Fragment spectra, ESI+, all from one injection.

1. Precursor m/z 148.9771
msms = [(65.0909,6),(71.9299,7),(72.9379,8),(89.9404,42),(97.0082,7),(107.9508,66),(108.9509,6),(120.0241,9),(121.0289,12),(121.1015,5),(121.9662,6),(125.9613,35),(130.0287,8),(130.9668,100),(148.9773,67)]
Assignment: Likely inorganic or metal-containing ion. Retention 9.2 min.

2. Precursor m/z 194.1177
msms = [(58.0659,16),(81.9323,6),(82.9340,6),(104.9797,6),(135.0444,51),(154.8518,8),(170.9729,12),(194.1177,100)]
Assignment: Ion C11H16NO2+, likely [M+H]+ of C11H15NO2; structure open. A better scan would help confirm this. Retention 9.5 min.
Candidates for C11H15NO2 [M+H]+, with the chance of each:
  1,3-Benzodioxolylbutanamine, CCC(N)Cc1ccc2c(c1)OCO2 10%
  CNC(C)Cc1cccc(C(=O)O)c1 (in silico) 4%
  4-[[ethyl(methyl)amino]methyl]benzoic acid, CCN(C)Cc1ccc(C(=O)O)cc1 3%
  something else 83%
Fragment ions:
  194.1177: C11H16NO2+ precursor
  135.0444: C8H7O2+ (loss of C3H9N)
  58.0659: C3H8N+

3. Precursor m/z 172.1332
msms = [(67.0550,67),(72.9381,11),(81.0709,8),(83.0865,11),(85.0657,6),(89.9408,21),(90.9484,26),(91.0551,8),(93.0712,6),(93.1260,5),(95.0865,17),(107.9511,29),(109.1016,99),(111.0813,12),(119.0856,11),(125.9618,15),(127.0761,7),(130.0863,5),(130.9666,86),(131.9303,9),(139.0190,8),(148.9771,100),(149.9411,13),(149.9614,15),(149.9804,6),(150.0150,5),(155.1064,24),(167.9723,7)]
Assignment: Ion C9H18NO2+, likely [M+NH4]+ of C9H14O2; structure open. Some main peaks are unassigned, so the spectrum may be mixed. Retention 9.9 min.

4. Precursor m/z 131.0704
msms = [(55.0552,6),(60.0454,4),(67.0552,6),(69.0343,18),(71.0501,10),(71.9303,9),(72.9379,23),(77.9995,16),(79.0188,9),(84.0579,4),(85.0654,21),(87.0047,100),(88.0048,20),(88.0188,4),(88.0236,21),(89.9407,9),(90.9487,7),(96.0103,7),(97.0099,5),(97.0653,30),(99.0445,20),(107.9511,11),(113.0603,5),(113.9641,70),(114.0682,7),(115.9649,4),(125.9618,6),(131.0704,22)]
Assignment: Tentative composition C6H11O3+. Some main peaks are unassigned, so the spectrum may be mixed. Retention 10.1 min.

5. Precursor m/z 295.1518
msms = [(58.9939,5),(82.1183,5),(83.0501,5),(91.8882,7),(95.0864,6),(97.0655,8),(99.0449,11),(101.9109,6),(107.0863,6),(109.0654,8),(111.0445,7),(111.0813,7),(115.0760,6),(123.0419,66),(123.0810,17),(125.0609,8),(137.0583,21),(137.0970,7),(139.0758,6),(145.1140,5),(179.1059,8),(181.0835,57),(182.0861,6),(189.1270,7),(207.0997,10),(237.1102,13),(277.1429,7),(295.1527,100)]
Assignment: Ion C14H24NaO5+, likely [M+Na]+ of C14H24O5; structure open. Retention 10.1 min.
Fragment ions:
  295.1527: C14H24NaO5+ precursor
  237.1102: C11H18NaO4+ (loss of C3H6O)
  207.0997: C10H16NaO3+ (loss of C4H8O2)
  189.1270: C13H17O+
  181.0835: C8H14NaO3+
  139.0758: C8H11O2+
  137.0970: C9H13O+
  137.0583: C6H10NaO2+
  125.0609: C7H9O2+
  123.0419: C5H8NaO2+
  115.0760: C6H11O2+
  111.0813: C7H11O+
  111.0445: C6H7O2+
  109.0654: C7H9O+
  107.0863: C8H11+
  99.0449: C5H7O2+
  97.0655: C6H9O+
  95.0864: C7H11+
  83.0501: C5H7O+

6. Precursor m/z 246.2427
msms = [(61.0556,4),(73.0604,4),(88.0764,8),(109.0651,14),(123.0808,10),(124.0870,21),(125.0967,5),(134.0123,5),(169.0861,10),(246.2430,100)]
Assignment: Composition C14H32NO2+; not identified further. A better scan would help confirm this. Retention 10.2 min.

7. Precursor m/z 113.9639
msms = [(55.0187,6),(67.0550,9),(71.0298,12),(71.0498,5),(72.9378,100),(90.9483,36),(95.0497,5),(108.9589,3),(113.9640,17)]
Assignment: Probably not a sample metabolite as such: iron adduct ion, FeC2H4NO+. Retention 10.4 min.

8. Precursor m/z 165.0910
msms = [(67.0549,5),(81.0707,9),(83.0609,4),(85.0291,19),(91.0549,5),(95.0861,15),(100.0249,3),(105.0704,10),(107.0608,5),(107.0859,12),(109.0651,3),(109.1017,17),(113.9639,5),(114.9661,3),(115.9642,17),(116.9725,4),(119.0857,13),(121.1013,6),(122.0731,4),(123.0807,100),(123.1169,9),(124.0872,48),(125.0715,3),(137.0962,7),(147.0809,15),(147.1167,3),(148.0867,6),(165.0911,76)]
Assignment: Ion C10H13O2+, likely [M+H]+ of C10H12O2; structure open. Retention 10.4 min.
Fragment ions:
  165.0911: C10H13O2+ precursor
  147.0809: C10H11O+ (loss of H2O)
  137.0962: C9H13O+ (loss of CO)
  121.1013: C9H13+ (loss of CO2)
  119.0857: C9H11+ (loss of CH2O2)
  109.1017: C8H13+ (loss of C2O2)
  107.0859: C8H11+ (loss of C2H2O2)
  105.0704: C8H9+ (loss of C2H4O2)
  95.0861: C7H11+ (loss of C3H2O2)
  91.0549: C7H7+ (loss of C3H6O2)
  85.0291: C4H5O2+ (loss of C6H8)
  81.0707: C6H9+ (loss of C4H4O2)
  67.0549: C5H7+ (loss of C5H6O2)

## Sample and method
Instrument: Q Exactive
Method: C18 RP-UHPLC, positive LC-MS/MS, Q Exactive
Run type: blank
Data set: SEED - Hyperbaric Follow-Up Nov 2020
